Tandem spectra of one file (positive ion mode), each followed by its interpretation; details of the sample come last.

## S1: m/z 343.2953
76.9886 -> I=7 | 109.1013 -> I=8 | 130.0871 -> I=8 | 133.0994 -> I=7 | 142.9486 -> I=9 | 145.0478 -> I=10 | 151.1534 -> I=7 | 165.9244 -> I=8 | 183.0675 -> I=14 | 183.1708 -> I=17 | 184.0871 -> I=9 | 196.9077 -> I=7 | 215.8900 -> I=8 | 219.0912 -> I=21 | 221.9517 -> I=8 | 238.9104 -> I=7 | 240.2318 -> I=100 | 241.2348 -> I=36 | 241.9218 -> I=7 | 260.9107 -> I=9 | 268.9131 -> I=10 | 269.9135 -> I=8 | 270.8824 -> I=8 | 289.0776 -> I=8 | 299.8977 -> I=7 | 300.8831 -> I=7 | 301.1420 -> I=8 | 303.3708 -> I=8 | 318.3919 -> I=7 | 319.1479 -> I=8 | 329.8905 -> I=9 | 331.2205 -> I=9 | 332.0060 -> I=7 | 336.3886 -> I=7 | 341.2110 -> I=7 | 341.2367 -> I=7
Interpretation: Tentative composition C19H39N2O3+. RT 315 s.
Fragment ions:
- 109.1013 C8H13+
- 130.0871 C6H12NO2+
- 133.0994 C10H13+
- 240.2318 C15H30NO+

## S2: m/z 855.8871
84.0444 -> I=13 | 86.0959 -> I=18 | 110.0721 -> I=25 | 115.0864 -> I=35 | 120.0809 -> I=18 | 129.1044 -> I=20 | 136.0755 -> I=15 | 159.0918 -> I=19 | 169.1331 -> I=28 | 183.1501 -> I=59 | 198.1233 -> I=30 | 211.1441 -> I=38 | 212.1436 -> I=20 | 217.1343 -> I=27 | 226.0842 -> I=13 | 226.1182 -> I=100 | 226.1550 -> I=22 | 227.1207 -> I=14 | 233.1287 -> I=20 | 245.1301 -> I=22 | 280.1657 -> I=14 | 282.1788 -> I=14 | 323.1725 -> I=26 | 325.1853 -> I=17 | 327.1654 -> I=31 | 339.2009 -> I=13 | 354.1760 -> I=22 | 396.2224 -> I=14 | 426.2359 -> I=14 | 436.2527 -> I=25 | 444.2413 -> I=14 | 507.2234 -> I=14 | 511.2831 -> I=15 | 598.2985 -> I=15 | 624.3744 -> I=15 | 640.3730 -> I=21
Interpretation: Low-mass fragments fit 120.0809 C8H10N+, 115.0864 C5H11N2O+, 86.0959 C5H12N+, 84.0444 C4H6NO+. RT 326 s.

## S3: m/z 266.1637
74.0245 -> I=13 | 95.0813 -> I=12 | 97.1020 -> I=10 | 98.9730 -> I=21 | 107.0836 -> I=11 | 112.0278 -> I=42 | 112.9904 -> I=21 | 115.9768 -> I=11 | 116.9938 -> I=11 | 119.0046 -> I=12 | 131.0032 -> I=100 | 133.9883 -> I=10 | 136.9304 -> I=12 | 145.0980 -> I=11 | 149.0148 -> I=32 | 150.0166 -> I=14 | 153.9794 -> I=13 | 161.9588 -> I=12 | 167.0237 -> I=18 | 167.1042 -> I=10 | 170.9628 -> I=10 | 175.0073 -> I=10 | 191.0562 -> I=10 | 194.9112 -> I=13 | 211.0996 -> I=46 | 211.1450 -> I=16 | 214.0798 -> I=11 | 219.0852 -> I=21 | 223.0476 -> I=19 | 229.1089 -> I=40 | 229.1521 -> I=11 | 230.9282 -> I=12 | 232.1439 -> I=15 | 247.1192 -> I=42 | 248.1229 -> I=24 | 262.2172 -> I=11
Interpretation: Low-mass fragments fit 97.1020 C7H13+, 74.0245 C2H4NO2+. RT 338 s.

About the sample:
Organism: Homo sapiens
MS platform: maXis
Preparation in this study: Breast milk extracted with different solvents; C18 reversed-phase UHPLC, Bruker maXis Impact, positive mode LC-MS/MS.
Method: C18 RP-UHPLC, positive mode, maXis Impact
Material: breast milk
Dataset: Breast Milk metabolomics - Solvent Screen
